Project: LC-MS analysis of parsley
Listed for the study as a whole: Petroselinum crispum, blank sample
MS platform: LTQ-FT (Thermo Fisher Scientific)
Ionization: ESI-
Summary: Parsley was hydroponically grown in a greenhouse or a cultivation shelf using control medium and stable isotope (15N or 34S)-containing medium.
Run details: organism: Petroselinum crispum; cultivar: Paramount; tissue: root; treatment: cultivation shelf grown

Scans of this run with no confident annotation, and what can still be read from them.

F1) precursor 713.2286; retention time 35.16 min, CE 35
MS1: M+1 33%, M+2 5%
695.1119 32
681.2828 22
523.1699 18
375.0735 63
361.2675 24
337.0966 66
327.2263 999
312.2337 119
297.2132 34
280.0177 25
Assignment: Composition C32H41O18-; not identified further. A better scan would help confirm this. Much of the strong signal is not assigned to this ion.

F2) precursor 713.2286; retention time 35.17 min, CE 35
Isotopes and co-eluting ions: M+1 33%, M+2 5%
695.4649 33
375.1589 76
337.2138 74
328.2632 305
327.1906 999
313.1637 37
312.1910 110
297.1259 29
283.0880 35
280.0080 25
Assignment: Composition C32H41O18-; not identified further. A better scan would help confirm this. Much of the strong signal is not assigned to this ion.

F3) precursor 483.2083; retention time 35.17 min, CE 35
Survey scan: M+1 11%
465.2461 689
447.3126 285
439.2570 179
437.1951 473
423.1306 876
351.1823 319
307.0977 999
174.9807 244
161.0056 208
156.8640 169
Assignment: Best ion formula, uncertain: C20H35O13-. Much of the strong signal is not assigned to this ion.

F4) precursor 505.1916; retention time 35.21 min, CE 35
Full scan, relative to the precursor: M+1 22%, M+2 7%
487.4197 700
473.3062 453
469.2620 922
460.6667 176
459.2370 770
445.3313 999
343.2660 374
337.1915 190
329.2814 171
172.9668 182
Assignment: Best ion formula, uncertain: C20H34NaO13-. This ion alone may not settle the call. Much of the strong signal is not assigned to this ion.

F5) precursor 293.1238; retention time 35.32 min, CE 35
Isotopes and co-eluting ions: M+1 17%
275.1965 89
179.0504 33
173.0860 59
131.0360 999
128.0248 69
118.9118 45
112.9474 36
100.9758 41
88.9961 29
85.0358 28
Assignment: Composition C12H21O8-; not identified further. A better scan would help confirm this.

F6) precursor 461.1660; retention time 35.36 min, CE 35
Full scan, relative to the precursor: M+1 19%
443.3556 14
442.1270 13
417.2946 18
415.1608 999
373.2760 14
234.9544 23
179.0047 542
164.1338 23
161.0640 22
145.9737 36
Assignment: Best ion formula, uncertain: C20H29O12-.

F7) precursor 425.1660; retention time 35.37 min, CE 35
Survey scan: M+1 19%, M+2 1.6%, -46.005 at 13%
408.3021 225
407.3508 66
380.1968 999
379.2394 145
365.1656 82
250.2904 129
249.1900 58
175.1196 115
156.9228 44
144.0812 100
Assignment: Best ion formula, uncertain: C17H29O12-. A better scan would help confirm this. Much of the strong signal is not assigned to this ion.

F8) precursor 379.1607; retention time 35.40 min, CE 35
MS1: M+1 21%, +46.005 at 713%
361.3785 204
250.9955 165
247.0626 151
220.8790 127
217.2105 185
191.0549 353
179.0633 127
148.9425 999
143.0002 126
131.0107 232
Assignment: Best ion formula, uncertain: C16H27O10-. This ion alone may not settle the call. Much of the strong signal is not assigned to this ion.

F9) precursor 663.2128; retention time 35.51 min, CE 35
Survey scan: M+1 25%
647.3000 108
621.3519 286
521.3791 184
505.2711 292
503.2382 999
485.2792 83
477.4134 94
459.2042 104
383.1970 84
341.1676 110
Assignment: Composition C28H39O18-; not identified further. A better scan would help confirm this. Much of the strong signal is not assigned to this ion.

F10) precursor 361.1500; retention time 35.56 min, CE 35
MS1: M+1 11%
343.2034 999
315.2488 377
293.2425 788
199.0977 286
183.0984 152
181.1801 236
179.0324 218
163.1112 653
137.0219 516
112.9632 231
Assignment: Best ion formula, uncertain: C16H25O9-. This ion alone may not settle the call. Much of the strong signal is not assigned to this ion.

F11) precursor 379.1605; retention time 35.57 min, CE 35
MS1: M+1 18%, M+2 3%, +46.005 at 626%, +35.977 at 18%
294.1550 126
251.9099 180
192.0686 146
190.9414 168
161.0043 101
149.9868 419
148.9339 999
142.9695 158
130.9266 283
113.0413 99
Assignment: Best ion formula, uncertain: C16H27O10-. This ion alone may not settle the call. Much of the strong signal is not assigned to this ion.

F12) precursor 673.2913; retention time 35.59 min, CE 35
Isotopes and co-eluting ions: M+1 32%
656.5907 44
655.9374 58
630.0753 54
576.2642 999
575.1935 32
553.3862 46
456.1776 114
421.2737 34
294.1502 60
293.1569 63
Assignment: Tentative formulas, best first: C42H42FN2O3S- (score 0.23, explains 60%).

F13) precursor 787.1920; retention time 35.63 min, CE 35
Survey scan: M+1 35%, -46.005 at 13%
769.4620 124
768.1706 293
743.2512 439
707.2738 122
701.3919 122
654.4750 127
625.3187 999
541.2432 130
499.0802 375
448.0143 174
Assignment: Best ion formula, uncertain: C33H39O22-. Much of the strong signal is not assigned to this ion.

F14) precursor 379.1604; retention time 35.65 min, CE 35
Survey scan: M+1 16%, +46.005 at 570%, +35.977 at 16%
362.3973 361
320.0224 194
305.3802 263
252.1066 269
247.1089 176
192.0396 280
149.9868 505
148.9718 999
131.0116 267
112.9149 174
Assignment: Best ion formula, uncertain: C16H27O10-. This ion alone may not settle the call. Much of the strong signal is not assigned to this ion.

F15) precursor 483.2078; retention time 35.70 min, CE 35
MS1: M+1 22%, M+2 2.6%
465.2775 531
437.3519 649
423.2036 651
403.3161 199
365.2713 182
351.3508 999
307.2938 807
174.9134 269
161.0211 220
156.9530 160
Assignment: Composition C20H35O13-; not identified further. A better scan would help confirm this. Much of the strong signal is not assigned to this ion.

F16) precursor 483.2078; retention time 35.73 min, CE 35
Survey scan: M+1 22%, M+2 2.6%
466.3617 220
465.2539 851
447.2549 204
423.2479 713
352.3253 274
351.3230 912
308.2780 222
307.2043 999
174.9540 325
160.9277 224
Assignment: Composition C20H35O13-; not identified further. A better scan would help confirm this. Much of the strong signal is not assigned to this ion.

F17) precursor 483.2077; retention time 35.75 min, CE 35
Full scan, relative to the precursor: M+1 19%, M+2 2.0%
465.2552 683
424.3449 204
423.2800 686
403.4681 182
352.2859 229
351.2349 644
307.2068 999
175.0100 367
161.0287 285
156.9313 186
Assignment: Composition C20H35O13-; not identified further. A better scan would help confirm this. Much of the strong signal is not assigned to this ion.

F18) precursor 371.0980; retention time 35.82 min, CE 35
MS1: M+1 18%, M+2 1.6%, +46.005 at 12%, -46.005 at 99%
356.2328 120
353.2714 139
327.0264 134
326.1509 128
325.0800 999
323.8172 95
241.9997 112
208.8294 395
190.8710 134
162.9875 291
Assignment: Best ion formula, uncertain: C16H19O10-. A better scan would help confirm this. Much of the strong signal is not assigned to this ion.

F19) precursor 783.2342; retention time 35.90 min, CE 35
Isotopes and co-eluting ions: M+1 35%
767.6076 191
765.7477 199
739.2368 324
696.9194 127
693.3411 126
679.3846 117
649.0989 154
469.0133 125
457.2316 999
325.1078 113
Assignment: Best ion formula, uncertain: C35H43O20-.

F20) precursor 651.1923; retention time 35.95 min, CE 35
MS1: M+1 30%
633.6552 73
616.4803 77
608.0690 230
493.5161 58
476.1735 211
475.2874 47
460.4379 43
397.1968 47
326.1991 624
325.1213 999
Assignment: Best ion formula, uncertain: C30H35O16-. A better scan would help confirm this.

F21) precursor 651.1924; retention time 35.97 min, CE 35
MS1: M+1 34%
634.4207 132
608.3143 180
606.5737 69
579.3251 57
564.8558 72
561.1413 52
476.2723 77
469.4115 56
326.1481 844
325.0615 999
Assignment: Peaks explained: 561.1413 C30H25O11-, 325.0615 C7H17O14-. Best ion formula, uncertain: C30H35O16-. Much of the strong signal is not assigned to this ion.

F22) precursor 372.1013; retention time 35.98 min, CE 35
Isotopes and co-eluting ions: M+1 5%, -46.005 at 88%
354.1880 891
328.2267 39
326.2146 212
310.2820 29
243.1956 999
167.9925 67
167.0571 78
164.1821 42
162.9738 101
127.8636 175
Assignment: Best ion formula, uncertain: C16H19O10-. The selected precursor is its M+1 isotope peak.

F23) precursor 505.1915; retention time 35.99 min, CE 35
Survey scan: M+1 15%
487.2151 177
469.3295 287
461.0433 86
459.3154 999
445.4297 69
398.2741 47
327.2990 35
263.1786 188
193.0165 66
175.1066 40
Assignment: Best ion formula, uncertain: C20H34NaO13-. This ion alone may not settle the call. Much of the strong signal is not assigned to this ion.

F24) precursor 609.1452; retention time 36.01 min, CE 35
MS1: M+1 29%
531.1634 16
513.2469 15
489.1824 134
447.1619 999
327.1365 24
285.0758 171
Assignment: Best ion formula, uncertain: C27H29O16-. A better scan would help confirm this.

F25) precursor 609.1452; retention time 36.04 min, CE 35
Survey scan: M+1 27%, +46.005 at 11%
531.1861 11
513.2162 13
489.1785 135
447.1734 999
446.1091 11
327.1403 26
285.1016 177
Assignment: Best ion formula, uncertain: C27H29O16-. A better scan would help confirm this. Much of the strong signal is not assigned to this ion.

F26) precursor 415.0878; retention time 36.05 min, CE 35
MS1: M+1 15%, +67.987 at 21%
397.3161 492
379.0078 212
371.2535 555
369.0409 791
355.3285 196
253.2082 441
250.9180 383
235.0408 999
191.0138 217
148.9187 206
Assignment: Best ion formula, uncertain: C17H19O12-. Much of the strong signal is not assigned to this ion.

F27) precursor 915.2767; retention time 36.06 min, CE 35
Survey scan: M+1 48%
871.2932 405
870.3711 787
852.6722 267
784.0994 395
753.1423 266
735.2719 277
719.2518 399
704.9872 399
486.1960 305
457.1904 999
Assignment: Best ion formula, uncertain: C40H51O24-. Much of the strong signal is not assigned to this ion.

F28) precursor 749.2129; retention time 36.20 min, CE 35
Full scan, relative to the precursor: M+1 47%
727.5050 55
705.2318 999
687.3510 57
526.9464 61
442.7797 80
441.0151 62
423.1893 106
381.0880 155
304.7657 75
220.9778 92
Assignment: Main product ions: 441.0151 C13H13O17-, 381.0880 C10H21O15-, 220.9778 C2H5O12-. Best ion formula, uncertain: C31H41O21-.

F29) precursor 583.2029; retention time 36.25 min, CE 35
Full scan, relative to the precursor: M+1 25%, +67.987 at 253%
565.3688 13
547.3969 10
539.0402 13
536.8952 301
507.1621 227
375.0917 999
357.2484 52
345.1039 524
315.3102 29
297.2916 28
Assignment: Assigned ions: 375.0917 C15H19O11-, 345.1039 C11H21O12-. Best ion formula, uncertain: C27H35O14-.

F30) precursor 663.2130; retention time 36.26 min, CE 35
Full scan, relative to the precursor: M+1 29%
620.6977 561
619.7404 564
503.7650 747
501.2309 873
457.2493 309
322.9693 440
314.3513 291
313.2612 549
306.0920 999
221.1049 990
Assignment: Best ion formula, uncertain: C28H39O18-. A better scan would help confirm this. Much of the strong signal is not assigned to this ion.
